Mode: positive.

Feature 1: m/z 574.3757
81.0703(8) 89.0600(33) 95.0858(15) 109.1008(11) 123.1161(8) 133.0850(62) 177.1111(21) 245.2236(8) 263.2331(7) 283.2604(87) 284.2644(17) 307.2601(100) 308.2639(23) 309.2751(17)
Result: Fragments with one fitting formula: 109.1008 C8H13+, 95.0858 C7H11+, 89.0600 C4H9O2+, 81.0703 C6H9+. Commonly read as 89.0600 (polyethylene glycol unit), though other structures fit. No formula scored well. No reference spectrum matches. tR 8.1 min.

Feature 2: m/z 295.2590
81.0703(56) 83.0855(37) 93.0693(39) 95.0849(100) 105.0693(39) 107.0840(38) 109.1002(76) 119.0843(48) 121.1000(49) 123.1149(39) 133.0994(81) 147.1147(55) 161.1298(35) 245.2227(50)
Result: Fragments with one fitting formula: 83.0855 C6H11+, 81.0703 C6H9+. No formula scored well. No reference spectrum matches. tR 8.2 min.

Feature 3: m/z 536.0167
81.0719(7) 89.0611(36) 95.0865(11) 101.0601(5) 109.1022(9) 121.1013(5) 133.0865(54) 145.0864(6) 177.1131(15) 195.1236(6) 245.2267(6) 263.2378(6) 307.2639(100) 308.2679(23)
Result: Fragments with one fitting formula: 121.1013 C9H13+, 109.1022 C8H13+, 95.0865 C7H11+. No formula scored well. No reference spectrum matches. tR 7.1 min.

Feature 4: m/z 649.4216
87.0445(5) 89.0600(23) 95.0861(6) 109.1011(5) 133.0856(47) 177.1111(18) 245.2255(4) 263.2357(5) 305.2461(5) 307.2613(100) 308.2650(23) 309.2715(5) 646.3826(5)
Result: Fragments with one fitting formula: 109.1011 C8H13+, 95.0861 C7H11+, 89.0600 C4H9O2+. Commonly read as 89.0600 (polyethylene glycol unit), though other structures fit. No formula scored well. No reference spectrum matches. tR 7.1 min.

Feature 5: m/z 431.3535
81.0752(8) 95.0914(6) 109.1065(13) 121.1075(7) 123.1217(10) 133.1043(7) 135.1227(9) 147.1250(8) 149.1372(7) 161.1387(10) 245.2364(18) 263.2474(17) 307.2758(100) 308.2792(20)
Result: Fragments with one fitting formula: 147.1250 C5H15N4O+. No formula scored well. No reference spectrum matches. tR 7.4 min.

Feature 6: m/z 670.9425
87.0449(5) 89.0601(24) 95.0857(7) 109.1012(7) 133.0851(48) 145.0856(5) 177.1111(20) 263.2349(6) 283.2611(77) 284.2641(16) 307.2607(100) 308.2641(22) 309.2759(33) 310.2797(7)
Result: Fragments with one fitting formula: 109.1012 C8H13+, 95.0857 C7H11+, 89.0601 C4H9O2+. Commonly read as 89.0601 (polyethylene glycol unit), though other structures fit. No formula scored well. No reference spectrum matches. tR 8.1 min.

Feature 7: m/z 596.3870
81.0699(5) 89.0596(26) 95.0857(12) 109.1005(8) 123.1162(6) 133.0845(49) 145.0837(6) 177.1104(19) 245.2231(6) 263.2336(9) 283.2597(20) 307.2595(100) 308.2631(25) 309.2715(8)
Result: Fragments with one fitting formula: 95.0857 C7H11+, 89.0596 C4H9O2+, 81.0699 C6H9+. Commonly read as 89.0596 (polyethylene glycol unit), though other structures fit. No formula scored well. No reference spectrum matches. tR 8.1 min.

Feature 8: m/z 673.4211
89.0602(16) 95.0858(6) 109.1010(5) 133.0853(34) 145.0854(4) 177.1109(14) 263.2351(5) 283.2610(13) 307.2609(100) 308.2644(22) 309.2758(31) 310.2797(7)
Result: Fragments with one fitting formula: 109.1010 C8H13+, 95.0858 C7H11+, 89.0602 C4H9O2+. Commonly read as 89.0602 (polyethylene glycol unit), though other structures fit. No formula scored well. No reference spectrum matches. tR 8.1 min.

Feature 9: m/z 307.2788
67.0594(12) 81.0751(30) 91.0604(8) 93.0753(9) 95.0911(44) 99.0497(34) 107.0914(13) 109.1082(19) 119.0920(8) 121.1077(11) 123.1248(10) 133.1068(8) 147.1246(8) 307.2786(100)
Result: No formula scored well. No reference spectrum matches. tR 7.3 min.

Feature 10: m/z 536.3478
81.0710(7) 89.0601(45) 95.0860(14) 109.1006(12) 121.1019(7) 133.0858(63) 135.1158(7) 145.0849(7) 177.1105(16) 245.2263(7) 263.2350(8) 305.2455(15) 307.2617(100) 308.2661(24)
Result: Fragments with one fitting formula: 121.1019 C9H13+, 95.0860 C7H11+, 89.0601 C4H9O2+, 81.0710 C6H9+. Commonly read as 89.0601 (polyethylene glycol unit), though other structures fit. No formula scored well. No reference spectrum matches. tR 7.1 min.

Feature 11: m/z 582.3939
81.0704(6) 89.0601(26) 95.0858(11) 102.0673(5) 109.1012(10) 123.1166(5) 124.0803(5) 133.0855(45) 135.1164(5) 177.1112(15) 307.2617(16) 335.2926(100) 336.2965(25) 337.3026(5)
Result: Fragments with one fitting formula: 123.1166 C9H15+, 109.1012 C8H13+, 95.0858 C7H11+, 89.0601 C4H9O2+, 81.0704 C6H9+. Commonly read as 89.0601 (polyethylene glycol unit), though other structures fit. No formula scored well. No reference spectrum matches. tR 7.7 min.

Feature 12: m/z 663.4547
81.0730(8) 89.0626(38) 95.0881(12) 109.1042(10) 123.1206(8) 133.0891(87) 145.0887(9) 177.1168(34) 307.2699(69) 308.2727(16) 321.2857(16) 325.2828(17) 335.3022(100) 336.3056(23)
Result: Ion formula probably C42H64O4P+. This spectrum alone may not be enough to confirm it. Much of the strong signal is not assigned to this ion. tR 7.5 min.

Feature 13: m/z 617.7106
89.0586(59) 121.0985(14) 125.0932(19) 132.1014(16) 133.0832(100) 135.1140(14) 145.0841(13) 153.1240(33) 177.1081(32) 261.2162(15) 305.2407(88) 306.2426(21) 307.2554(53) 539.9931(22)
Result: No formula scored well. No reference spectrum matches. tR 7.6 min.

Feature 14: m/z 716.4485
87.0454(6)(C4H7O2+) 89.0603(33) 95.0858(7)(C7H11+) 109.1006(7)(C8H13+) 133.0855(68) 145.0857(6)(C7H13O3+) 177.1114(26) 221.1376(6) 263.2353(6)(C16H32NaO+) 305.2456(16)(C18H34NaO2+) 307.2617(100)(C18H36NaO2+) 308.2643(23) 309.2731(5) 335.2925(11)(C20H40NaO2+)
Result: Ion formula probably C35H68NNaO10P+. Another ion of the same compound would help confirm this. Confidence 0.84. tR 7.7 min.

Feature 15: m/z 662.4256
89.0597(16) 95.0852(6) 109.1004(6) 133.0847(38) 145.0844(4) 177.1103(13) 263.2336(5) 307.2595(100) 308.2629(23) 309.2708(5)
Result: Fragments with one fitting formula: 95.0852 C7H11+, 89.0597 C4H9O2+. Commonly read as 89.0597 (polyethylene glycol unit), though other structures fit. No formula scored well. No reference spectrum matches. tR 8.1 min.

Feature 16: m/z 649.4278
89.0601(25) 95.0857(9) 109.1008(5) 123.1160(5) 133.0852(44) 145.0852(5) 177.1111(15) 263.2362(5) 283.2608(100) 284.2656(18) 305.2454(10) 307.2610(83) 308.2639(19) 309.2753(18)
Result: Fragments with one fitting formula: 109.1008 C8H13+, 95.0857 C7H11+, 89.0601 C4H9O2+. Commonly read as 89.0601 (polyethylene glycol unit), though other structures fit. No formula scored well. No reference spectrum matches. tR 8.1 min.

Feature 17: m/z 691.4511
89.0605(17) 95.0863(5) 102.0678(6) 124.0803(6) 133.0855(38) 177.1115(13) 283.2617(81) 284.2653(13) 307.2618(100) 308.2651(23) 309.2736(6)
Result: Fragments with one fitting formula: 95.0863 C7H11+, 89.0605 C4H9O2+. Commonly read as 89.0605 (polyethylene glycol unit), though other structures fit. No formula scored well. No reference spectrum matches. tR 8.3 min.

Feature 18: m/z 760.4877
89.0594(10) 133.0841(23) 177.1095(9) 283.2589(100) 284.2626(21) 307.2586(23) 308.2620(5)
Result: Ion formula probably C41H72NNaO8P+. Another ion of the same compound would help confirm this. Much of the strong signal is not assigned to this ion. tR 8.2 min.

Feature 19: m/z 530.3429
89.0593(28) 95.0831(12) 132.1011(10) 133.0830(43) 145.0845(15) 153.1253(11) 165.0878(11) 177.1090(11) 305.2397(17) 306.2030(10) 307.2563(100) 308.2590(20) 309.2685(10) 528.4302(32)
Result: Fragments with one fitting formula: 89.0593 C4H9O2+. Commonly read as 89.0593 (polyethylene glycol unit), though other structures fit. No formula scored well. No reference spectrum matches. tR 7.6 min.

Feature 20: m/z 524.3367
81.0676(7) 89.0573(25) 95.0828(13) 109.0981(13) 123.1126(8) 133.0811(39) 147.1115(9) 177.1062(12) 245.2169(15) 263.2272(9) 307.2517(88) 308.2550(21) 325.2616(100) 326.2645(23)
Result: No formula scored well. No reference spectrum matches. tR 7.8 min.

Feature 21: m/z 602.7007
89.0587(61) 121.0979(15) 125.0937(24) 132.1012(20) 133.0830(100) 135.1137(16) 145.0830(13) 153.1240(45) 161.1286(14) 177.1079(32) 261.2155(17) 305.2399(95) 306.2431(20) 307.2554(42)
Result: No formula scored well. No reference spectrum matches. tR 7.6 min.

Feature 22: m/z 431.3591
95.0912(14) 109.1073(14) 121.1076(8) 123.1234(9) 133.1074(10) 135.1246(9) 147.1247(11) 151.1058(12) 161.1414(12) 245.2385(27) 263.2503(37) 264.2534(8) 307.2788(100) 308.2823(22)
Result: Fragments with one fitting formula: 147.1247 C5H15N4O+. No formula scored well. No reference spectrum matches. tR 7.3 min.

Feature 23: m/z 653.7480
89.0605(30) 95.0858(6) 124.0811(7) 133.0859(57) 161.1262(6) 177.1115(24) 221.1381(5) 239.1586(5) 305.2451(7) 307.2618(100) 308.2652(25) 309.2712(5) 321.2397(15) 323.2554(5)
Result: Fragments with one fitting formula: 95.0858 C7H11+, 89.0605 C4H9O2+. Commonly read as 89.0605 (polyethylene glycol unit), though other structures fit. No formula scored well. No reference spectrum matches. tR 7.1 min.

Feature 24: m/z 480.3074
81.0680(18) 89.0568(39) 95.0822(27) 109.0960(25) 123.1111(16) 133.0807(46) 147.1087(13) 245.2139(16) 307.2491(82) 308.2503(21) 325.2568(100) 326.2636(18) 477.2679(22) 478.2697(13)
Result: No formula scored well. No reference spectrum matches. tR 7.9 min.

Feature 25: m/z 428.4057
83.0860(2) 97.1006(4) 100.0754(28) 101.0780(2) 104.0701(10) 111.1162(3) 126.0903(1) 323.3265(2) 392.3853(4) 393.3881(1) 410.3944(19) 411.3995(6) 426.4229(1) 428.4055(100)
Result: Mass differences fit H2O to 410.3944, 2 H2O to 392.3853. Fragments with one fitting formula: 111.1162 C8H15+, 104.0701 C4H10NO2+, 97.1006 C7H13+, 83.0860 C6H11+. No formula scored well. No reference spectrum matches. tR 8.2 min.

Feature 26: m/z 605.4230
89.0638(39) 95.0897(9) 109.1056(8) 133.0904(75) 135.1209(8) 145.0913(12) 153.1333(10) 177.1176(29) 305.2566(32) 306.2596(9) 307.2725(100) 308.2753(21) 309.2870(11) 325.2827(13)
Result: Ion formula probably C30H62NaO10+. Another ion of the same compound would help confirm this. Much of the strong signal is not assigned to this ion. tR 7.6 min.

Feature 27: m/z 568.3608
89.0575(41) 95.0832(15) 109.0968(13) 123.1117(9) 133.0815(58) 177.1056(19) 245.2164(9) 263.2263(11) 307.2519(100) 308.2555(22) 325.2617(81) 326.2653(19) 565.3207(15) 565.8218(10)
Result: No formula scored well. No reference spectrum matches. tR 7.8 min.

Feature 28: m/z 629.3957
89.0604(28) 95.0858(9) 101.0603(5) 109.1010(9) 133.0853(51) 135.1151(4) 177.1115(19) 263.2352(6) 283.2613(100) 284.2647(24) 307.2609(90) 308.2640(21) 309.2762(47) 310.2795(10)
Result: Fragments with one fitting formula: 109.1010 C8H13+, 95.0858 C7H11+, 89.0604 C4H9O2+. Commonly read as 89.0604 (polyethylene glycol unit), though other structures fit. No formula scored well. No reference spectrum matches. tR 8.1 min.

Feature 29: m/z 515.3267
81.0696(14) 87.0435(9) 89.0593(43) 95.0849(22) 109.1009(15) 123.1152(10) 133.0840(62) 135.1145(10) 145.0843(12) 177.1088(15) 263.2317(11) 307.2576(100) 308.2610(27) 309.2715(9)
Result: Fragments with one fitting formula: 109.1009 C8H13+, 89.0593 C4H9O2+, 87.0435 C4H7O2+, 81.0696 C6H9+. Commonly read as 89.0593 (polyethylene glycol unit), though other structures fit. No formula scored well. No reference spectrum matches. tR 8.0 min.

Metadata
Source given for the study: food metagenome
Acquired on: maXis
Extract: ethanol-water
Method: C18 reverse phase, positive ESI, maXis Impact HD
Project: GFOP - Food - Plate1-26;28
Repository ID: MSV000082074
